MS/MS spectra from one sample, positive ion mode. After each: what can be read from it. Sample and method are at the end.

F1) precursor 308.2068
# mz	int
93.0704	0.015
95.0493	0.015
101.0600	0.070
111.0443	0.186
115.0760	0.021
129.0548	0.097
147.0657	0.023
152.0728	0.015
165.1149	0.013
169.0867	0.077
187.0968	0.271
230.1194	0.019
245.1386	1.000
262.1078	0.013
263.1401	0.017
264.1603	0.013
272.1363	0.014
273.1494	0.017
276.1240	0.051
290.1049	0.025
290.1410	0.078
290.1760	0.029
Best ion formula, uncertain: C14H30NO6+. This ion alone may not settle the call. Elutes at 4.5 min.
Peaks:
- 245.1386 C12H21O5+ loss of C2H9NO
- 169.0867 C9H13O3+
- 129.0548 C6H9O3+
- 111.0443 C6H7O2+
- 101.0600 C5H9O2+

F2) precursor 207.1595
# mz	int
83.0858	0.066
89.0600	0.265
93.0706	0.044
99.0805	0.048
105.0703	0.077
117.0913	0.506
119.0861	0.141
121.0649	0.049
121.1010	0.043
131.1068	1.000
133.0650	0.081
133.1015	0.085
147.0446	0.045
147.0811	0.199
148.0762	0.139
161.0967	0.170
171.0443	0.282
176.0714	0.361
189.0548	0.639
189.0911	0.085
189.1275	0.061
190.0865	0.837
Likely formula C10H22O4 ([M+H]+, ion C10H23O4+). Elutes at 4.5 min.

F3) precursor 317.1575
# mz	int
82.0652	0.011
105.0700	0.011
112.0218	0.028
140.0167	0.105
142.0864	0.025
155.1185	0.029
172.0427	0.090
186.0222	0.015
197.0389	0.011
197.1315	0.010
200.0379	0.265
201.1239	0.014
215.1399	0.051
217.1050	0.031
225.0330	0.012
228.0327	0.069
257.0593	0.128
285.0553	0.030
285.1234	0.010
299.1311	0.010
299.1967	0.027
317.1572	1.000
Fragments with one fitting formula: 155.1185 C8H15N2O+, 142.0864 C7H12NO2+. Elutes at 4.4 min.

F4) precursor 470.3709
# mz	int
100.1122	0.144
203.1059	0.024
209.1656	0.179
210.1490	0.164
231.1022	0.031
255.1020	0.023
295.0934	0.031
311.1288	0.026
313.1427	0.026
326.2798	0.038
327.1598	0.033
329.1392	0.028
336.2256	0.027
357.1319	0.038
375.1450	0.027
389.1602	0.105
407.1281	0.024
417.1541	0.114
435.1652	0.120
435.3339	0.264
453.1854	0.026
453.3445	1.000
[M+NH4]+ of C24H44N4O4; best candidate, uncertain: O=C1CCCCC(=O)NCCCCCCNC(=O)CCCCC(=O)NCCCCCCN1. Class: Lactams. Elutes at 4.7 min.
Structure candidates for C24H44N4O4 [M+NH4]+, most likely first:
- O=C1CCCCC(=O)NCCCCCCNC(=O)CCCCC(=O)NCCCCCCN1, p=0.63
- other, p=0.37
Peaks:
- 453.3445 C24H45N4O4+ loss of NH3
- 435.3339 C24H43N4O3+ loss of H2O + NH3
- 210.1490 C12H20NO2+
- 209.1656 C12H21N2O+
- 100.1122 C6H14N+

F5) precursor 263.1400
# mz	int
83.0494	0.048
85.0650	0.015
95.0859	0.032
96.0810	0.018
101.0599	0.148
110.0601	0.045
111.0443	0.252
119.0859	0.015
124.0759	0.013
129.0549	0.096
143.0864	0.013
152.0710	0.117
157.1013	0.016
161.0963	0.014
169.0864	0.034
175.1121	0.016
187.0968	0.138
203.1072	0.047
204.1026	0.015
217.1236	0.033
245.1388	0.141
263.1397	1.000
Best ion formula, uncertain: C14H19N2O3+. This ion alone may not settle the call. Elutes at 4.6 min.
Peaks:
- 263.1397 C14H19N2O3+ precursor
- 204.1026 C12H14NO2+ loss of C2H5NO
- 203.1072 C13H15O2+ loss of CH4N2O
- 175.1121 C12H15O+ loss of C2H4N2O2
- 169.0864 C9H13O3+ loss of C5H6N2
- 161.0963 C11H13O+
- 157.1013 C12H13+
- 152.0710 C8H10NO2+
- 143.0864 C11H11+
- 129.0549 C6H9O3+
- 124.0759 C7H10NO+
- 119.0859 C9H11+
- 111.0443 C6H7O2+
- 110.0601 C6H8NO+
- 101.0599 C5H9O2+
- 96.0810 C6H10N+
- 95.0859 C7H11+
- 85.0650 C5H9O+
- 83.0494 C5H7O+

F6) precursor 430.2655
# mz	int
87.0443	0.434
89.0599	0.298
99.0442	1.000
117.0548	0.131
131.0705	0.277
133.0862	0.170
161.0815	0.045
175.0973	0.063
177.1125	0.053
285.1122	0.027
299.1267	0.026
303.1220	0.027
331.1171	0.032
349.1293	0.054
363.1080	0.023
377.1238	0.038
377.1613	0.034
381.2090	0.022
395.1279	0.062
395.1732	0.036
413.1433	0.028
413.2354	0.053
[M+NH4]+ of C18H36O10; a weak lead is COC(=O)CCOCCOCCOCCOCCOCCOCCOCCO or something close to it. Elutes at 4.7 min.
Structure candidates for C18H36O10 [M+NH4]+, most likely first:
- COC(=O)CCOCCOCCOCCOCCOCCOCCOCCO, p=0.27
- other, p=0.73
Peaks:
- 177.1125 C8H17O4+
- 175.0973 C8H15O4+
- 161.0815 C7H13O4+
- 133.0862 C6H13O3+
- 131.0705 C6H11O3+
- 117.0548 C5H9O3+
- 99.0442 C5H7O2+
- 89.0599 C4H9O2+
- 87.0443 C4H7O2+

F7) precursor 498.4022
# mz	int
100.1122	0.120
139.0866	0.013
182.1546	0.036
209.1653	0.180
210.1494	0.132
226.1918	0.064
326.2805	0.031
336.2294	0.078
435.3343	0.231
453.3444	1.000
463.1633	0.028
Best ion formula, uncertain: C25H56NO8+. The call may need more than this one scan. Elutes at 4.7 min.
Structure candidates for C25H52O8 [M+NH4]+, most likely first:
- CCCCCCCCCCCOCCOCCOCCOCCOCCOCCOCCO, p=0.29
- other, p=0.71
Peaks:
- 453.3444 C23H49O8+ loss of C2H7N
- 210.1494 C12H20NO2+

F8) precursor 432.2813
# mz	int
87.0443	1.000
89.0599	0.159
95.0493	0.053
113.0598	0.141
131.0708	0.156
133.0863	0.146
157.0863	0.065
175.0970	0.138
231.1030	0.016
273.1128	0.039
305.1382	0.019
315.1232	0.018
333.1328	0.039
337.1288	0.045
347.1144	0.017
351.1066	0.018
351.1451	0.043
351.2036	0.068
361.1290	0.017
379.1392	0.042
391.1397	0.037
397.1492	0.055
[M+NH4]+ of C18H38O10, probably Nonaethylene glycol, OCCOCCOCCOCCOCCOCCOCCOCCOCCO. Class: Organooxygen compounds. Elutes at 4.5 min.
Structure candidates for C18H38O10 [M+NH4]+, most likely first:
- Nonaethylene glycol, OCCOCCOCCOCCOCCOCCOCCOCCOCCO, p=0.77
- other, p=0.23
Peaks:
- 175.0970 C8H15O4+
- 157.0863 C8H13O3+
- 133.0863 C6H13O3+ from *CCOCCOCCO
- 131.0708 C6H11O3+
- 113.0598 C6H9O2+
- 95.0493 C6H7O+
- 89.0599 C4H9O2+ from *CCOCCO
- 87.0443 C4H7O2+

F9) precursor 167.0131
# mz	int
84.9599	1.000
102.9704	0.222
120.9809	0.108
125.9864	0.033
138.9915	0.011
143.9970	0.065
Reads as inorganic or metal-containing ion. Elutes at 4.3 min.

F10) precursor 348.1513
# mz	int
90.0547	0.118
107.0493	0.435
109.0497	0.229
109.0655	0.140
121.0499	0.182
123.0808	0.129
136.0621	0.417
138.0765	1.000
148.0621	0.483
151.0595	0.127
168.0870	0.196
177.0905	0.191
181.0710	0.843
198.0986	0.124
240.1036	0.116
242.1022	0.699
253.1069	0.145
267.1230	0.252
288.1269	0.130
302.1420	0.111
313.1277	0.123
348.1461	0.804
Mass differences fit C6H12O6 to 168.0870. Fragments with one fitting formula: 148.0621 C6H6N5+, 136.0621 C5H6N5+, 123.0808 C8H11O+, 121.0499 C4H9O4+, 109.0655 C7H9O+, 109.0497 C3H9O4+, 107.0493 C7H7O+, 90.0547 C3H8NO2+. Commonly read as 136.0621 (protonated adenine), though other structures fit. Elutes at 4.6 min.

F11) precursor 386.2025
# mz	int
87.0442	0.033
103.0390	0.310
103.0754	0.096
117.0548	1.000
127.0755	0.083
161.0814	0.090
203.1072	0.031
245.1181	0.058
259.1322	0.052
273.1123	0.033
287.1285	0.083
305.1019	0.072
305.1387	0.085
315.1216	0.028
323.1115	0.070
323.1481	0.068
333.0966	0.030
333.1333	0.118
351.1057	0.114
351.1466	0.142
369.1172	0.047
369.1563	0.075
[M+NH4]+ of C15H28O10; a weak lead is COC(=O)COCCOCCOCCOCCOCCOCC(=O)O or something close to it. Elutes at 4.2 min.
Structure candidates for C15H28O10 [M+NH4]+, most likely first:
- COC(=O)COCCOCCOCCOCCOCCOCC(=O)O, p=0.25
- other, p=0.75
Peaks:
- 161.0814 C7H13O4+
- 127.0755 C7H11O2+
- 117.0548 C5H9O3+
- 103.0754 C5H11O2+
- 103.0390 C4H7O3+

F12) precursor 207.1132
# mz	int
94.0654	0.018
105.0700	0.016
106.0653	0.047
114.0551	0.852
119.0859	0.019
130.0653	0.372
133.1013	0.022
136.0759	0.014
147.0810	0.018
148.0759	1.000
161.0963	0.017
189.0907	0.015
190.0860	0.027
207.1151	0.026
[M+H]+ of C11H14N2O2; best candidate, uncertain: N-Acetylkynuramine, CC(=O)NCCC(=O)c1ccccc1N. Elutes at 4.4 min.
Structure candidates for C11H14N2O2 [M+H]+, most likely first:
- N-Acetylkynuramine, CC(=O)NCCC(=O)c1ccccc1N, p=0.66
- other, p=0.34
Peaks:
- 207.1151 C11H15N2O2+ precursor
- 148.0759 C9H10NO+ loss of C2H5NO
- 130.0653 C9H8N+ loss of C2H7NO2
- 114.0551 C5H8NO2+ loss of C6H7N
- 106.0653 C7H8N+

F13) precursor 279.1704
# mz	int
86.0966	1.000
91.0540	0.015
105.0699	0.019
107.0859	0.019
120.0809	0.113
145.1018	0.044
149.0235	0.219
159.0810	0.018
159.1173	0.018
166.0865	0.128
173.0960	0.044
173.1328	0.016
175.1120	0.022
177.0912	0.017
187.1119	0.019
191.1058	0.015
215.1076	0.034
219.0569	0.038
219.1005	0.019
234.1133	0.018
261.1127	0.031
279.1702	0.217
[M+H]+ of C15H22N2O3; a weak lead is H-Leu-Phe-OH, CC(C)CC(N)C(=O)NC(Cc1ccccc1)C(=O)O or something close to it. Class: Carboxylic acids and derivatives. Elutes at 4.3 min.
Structure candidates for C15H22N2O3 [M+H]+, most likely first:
- H-Leu-Phe-OH, CC(C)CC(N)C(=O)NC(Cc1ccccc1)C(=O)O, p=0.22
- H-Ile-Phe, CCC(C)C(N)C(=O)NC(Cc1ccccc1)C(=O)O, p=0.07
- other, p=0.71
Peaks:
- 279.1702 C15H23N2O3+ precursor
- 173.0960 C12H13O+
- 166.0865 C9H12NO2+
- 149.0235 C8H5O3+
- 145.1018 C11H13+
- 120.0809 C8H10N+
- 86.0966 C5H12N+

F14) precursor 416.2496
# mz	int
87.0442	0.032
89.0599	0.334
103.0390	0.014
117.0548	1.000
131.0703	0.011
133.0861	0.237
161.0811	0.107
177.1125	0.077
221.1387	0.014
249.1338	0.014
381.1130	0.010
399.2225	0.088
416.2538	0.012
[M+NH4]+ of C17H34O10; a weak lead is COC(=O)COCCOCCOCCOCCOCCOCCOCCO or something close to it. Class: Carboxylic acids and derivatives. Elutes at 4.4 min.
Structure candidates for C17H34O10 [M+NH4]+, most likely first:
- COC(=O)COCCOCCOCCOCCOCCOCCOCCO, p=0.38
- other, p=0.62
Peaks:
- 416.2538 C17H38NO10+ precursor
- 399.2225 C17H35O10+ loss of NH3
- 177.1125 C8H17O4+
- 161.0811 C7H13O4+
- 133.0861 C6H13O3+
- 117.0548 C5H9O3+
- 89.0599 C4H9O2+

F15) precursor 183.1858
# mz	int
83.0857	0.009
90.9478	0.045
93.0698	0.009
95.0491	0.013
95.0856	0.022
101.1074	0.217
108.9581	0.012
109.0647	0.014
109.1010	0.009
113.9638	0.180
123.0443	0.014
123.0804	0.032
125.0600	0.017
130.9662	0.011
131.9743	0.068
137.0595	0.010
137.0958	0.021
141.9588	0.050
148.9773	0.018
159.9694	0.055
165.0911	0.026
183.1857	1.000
Best ion formula, uncertain: C11H23N2+. A better scan would help confirm this. Elutes at 4.4 min.

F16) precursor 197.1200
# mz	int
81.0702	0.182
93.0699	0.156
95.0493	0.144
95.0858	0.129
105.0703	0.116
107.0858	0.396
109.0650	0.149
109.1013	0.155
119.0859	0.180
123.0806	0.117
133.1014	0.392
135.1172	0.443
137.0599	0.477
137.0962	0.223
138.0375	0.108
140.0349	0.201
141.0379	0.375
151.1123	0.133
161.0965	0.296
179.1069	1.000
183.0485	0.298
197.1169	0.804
Likely formula C11H16O3 ([M+H]+, ion C11H17O3+). Elutes at 4.6 min.
Structure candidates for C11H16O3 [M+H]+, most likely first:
- Loliolide, CC1(C)CC(O)CC2(C)OC(=O)C=C12, p=0.28
- other, p=0.72
Peaks:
- 197.1169 C11H17O3+ precursor
- 179.1069 C11H15O2+ loss of H2O
- 161.0965 C11H13O+ loss of 2 H2O
- 151.1123 C10H15O+ loss of CH2O2
- 137.0962 C9H13O+ loss of C2H4O2
- 137.0599 C8H9O2+ loss of C3H8O
- 135.1172 C10H15+ loss of CH2O3
- 133.1014 C10H13+ loss of CH2O2 + H2O
- 123.0806 C8H11O+ loss of C3H6O2
- 119.0859 C9H11+ loss of C2H6O3
- 109.1013 C8H13+ loss of C3H4O3
- 109.0650 C7H9O+ loss of C4H8O2
- 107.0858 C8H11+ loss of C3H6O3
- 105.0703 C8H9+ loss of C3H8O3
- 95.0858 C7H11+
- 95.0493 C6H7O+
- 93.0699 C7H9+
- 81.0702 C6H9+

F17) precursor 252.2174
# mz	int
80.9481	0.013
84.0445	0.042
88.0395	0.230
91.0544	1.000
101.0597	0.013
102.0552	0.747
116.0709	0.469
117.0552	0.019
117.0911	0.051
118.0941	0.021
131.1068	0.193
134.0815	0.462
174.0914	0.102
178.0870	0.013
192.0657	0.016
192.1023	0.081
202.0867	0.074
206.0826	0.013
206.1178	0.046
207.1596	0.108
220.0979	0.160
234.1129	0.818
Best ion formula, uncertain: C12H30NO4+. A better scan would help confirm this. Elutes at 4.6 min.
Peaks:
- 207.1596 C10H23O4+ loss of C2H7N
- 131.1068 C7H15O2+
- 117.0911 C6H13O2+
- 91.0544 C7H7+

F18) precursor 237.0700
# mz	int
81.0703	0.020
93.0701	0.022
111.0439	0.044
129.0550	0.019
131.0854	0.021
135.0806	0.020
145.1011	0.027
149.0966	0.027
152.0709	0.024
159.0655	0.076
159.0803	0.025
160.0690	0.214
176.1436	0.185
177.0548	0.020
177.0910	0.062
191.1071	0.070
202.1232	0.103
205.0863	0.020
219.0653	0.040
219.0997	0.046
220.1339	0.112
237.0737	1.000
Fragments with one fitting formula: 152.0709 C8H10NO2+, 149.0966 C10H13O+, 145.1011 C11H13+, 135.0806 C9H11O+, 131.0854 C10H11+, 111.0439 C6H7O2+, 93.0701 C7H9+, 81.0703 C6H9+. Elutes at 4.3 min.

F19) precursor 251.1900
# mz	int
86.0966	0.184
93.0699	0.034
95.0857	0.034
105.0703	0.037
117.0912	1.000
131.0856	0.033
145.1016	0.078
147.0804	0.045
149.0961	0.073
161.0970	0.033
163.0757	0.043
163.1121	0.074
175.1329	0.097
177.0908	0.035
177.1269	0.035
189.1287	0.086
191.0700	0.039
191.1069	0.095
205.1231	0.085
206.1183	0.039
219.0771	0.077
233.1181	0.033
Fragments with one fitting formula: 86.0966 C5H12N+. Commonly read as 86.0966 (leucine or isoleucine immonium), though other structures fit. Elutes at 4.6 min.

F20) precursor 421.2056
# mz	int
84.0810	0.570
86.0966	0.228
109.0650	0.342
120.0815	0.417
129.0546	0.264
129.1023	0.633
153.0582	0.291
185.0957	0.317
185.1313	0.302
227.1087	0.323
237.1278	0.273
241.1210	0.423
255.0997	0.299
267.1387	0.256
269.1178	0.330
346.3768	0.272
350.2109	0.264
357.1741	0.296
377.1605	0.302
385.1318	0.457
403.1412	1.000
Fragments with one fitting formula: 129.1023 C6H13N2O+, 129.0546 C6H9O3+, 120.0815 C8H10N+, 109.0650 C7H9O+, 86.0966 C5H12N+, 84.0810 C5H10N+. Commonly read as 120.0815 (phenylalanine immonium), 86.0966 (leucine or isoleucine immonium), 84.0810 (lysine or pipecolate immonium), though other structures fit. Elutes at 4.4 min.

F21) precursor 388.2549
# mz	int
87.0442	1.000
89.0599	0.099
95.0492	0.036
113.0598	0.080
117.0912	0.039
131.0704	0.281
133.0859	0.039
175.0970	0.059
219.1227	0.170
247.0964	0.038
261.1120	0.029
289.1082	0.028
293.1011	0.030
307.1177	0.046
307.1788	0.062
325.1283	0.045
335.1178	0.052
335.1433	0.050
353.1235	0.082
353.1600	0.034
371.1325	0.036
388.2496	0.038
[M+NH4]+ of C16H34O9; best candidate, uncertain: Octaethylene glycol, OCCOCCOCCOCCOCCOCCOCCOCCO. Elutes at 4.3 min.
Structure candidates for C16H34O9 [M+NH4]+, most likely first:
- Octaethylene glycol, OCCOCCOCCOCCOCCOCCOCCOCCO, p=0.56
- other, p=0.44
Peaks:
- 175.0970 C8H15O4+
- 131.0704 C6H11O3+
- 113.0598 C6H9O2+
- 89.0599 C4H9O2+
- 87.0442 C4H7O2+

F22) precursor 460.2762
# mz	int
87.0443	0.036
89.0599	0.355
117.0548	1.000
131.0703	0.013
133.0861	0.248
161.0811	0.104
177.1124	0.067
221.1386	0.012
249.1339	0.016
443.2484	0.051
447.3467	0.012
[M+NH4]+ of C19H38O11, probably COC(=O)COCCOCCOCCOCCOCCOCCOCCOCCO. Class: Carboxylic acids and derivatives. Elutes at 4.6 min.
Structure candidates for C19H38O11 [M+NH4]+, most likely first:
- COC(=O)COCCOCCOCCOCCOCCOCCOCCOCCO, p=0.74
- O=C(O)CCOCCOCCOCCOCCOCCOCCOCCOCCO, p=0.05
- other, p=0.21
Peaks:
- 443.2484 C19H39O11+ loss of NH3
- 177.1124 C8H17O4+ from *CCOCCOCCOCCO
- 161.0811 C7H13O4+
- 133.0861 C6H13O3+ from *CCOCCOCCO
- 117.0548 C5H9O3+
- 89.0599 C4H9O2+ from *CCOCCO

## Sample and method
Source given for the study: environmental samples
Instrument: Q Exactive
Study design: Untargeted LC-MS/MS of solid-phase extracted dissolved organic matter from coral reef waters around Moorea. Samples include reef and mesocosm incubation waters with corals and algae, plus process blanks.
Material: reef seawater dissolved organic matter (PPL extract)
Setting: coral reef, Moorea
Extract: solid-phase extraction (PPL)
Title: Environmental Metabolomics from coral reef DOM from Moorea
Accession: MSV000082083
